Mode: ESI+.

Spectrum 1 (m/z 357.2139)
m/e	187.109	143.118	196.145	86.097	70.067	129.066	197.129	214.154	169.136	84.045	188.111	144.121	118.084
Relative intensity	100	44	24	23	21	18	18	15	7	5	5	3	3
assignment	-	C7H15N2O+	-	C5H12N+	-	C5H9N2O2+	C10H17N2O2+ (loss of C6H12N2O3)	C10H20N3O2+ (loss of C6H9NO3)	-	C4H6NO+	-	-	-
Result: C16H29N4O5+; most likely C16H28N4O5 as [M+H]+. No structure assigned. Class: Polypeptides. RT = 122 s.
Candidates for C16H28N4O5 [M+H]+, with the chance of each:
CCC(C)C(NC(=O)CN)C(=O)N1CCCC1C(=O)NC(C)C(=O)O (in silico), p=0.08
CC(C)CC(NC(=O)CN)C(=O)N1CCCC1C(=O)NC(C)C(=O)O (in silico), p=0.04
other, p=0.88

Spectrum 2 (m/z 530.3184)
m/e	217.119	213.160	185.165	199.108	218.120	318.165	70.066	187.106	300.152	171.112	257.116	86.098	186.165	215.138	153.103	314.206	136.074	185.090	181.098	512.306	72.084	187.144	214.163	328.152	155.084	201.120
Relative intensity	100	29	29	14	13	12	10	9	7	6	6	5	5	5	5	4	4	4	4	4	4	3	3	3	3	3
assignment	C9H17N2O4+	C11H21N2O2+	C10H21N2O+	-	-	C13H24N3O6+	C4H8N+	-	-	C8H15N2O2+	-	-	-	-	C8H13N2O+	-	-	-	-	-	-	-	-	-	-	-
Result: Best ion formula, uncertain: C24H44N5O8+. RT = 153 s

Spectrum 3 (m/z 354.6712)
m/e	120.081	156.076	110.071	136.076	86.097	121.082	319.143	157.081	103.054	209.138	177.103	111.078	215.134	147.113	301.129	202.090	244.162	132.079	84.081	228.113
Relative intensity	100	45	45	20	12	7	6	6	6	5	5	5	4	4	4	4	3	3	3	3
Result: By mass alone: 136.076 C8H10NO+, 110.071 C5H8N3+, 103.054 C8H7+. RT = 175 s

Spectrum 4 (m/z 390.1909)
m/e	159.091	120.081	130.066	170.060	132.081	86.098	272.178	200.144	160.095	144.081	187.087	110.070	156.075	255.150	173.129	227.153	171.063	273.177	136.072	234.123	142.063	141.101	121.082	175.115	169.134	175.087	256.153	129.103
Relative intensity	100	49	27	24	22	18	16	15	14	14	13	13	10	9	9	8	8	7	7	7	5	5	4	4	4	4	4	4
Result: By mass alone: 159.091 C10H11N2+, 132.081 C9H10N+. RT = 188 s

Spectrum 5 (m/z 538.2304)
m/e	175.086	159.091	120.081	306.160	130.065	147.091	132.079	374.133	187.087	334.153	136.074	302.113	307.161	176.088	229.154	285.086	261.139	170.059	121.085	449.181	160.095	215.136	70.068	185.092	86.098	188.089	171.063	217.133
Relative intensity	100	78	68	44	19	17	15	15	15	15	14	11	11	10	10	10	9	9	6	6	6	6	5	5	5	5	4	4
assignment	C10H11N2O+	C10H11N2+	-	C19H20N3O+	C9H8N+	C9H11N2+	-	-	C11H11N2O+	-	C6H8N4+•	C15H16N3O4+	-	-	C11H21N2O3+	C15H13N2O4+	C18H17N2+	-	-	C24H25N4O5+ (loss of C3H7NO2)	-	-	-	C8H13N2O3+	-	-	-	C13H17N2O+
Result: Best ion formula, uncertain: C27H32N5O7+. Class: Polypeptides. RT = 195 s

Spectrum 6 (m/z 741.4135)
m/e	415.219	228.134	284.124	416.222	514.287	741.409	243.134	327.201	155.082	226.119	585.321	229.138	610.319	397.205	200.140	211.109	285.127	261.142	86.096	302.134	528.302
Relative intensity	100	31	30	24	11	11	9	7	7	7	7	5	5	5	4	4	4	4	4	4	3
assignment	-	C10H18N3O3+	C12H18N3O5+	-	C23H40N5O8+	precursor	-	-	C7H11N2O2+	C10H16N3O3+	C21H45N8O11+ (loss of C12H12)	-	C27H44N7O9+ (loss of C6H13NO2)	-	C9H18N3O2+	-	-	-	-	-	-
Result: Best ion formula, uncertain: C33H57N8O11+. RT = 206 s

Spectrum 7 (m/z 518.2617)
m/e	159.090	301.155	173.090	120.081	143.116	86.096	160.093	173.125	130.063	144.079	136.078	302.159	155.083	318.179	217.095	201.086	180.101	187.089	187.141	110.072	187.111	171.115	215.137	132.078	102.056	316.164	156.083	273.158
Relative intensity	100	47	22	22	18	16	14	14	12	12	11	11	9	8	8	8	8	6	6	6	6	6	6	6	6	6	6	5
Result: C25H36N5O7+; most likely C25H35N5O7 as [M+H]+. No structure assigned. RT = 212 s

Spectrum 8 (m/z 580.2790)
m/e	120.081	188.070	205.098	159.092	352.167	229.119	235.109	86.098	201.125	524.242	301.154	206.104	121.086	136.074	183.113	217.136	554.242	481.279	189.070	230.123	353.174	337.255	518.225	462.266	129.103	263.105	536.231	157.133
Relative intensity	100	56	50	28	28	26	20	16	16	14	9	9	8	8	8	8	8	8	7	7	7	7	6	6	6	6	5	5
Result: By mass alone: 157.133 C8H17N2O+. RT = 240 s

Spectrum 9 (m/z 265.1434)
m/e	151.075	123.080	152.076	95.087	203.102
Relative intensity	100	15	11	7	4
assignment	C9H11O2+ (loss of C6H10O2)	C8H11O+ (loss of C7H10O3)	-	-	-
Result: Tentatively Gamma-CEHC, Cc1c(O)cc2c(c1C)OC(C)(CCC(=O)O)CC2 (C15H20O4, [M+H]+). Class: Benzopyrans. RT = 273 s.
Candidates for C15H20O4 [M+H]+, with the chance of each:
Gamma-CEHC, Cc1c(O)cc2c(c1C)OC(C)(CCC(=O)O)CC2, p=0.59
Cc1cc2c(c(C)c1O)CC(CC(=O)O)C(C)(C)O2, p=0.05
Cc1cc2c(c(C)c1O)CCC(C)(CCC(=O)O)O2, p=0.04
Cc1cc(O)c(C)c2c1OC(C)(CCC(=O)O)CC2, p=0.03
other, p=0.29

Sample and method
Organism: Mus musculus
MS platform: impact
This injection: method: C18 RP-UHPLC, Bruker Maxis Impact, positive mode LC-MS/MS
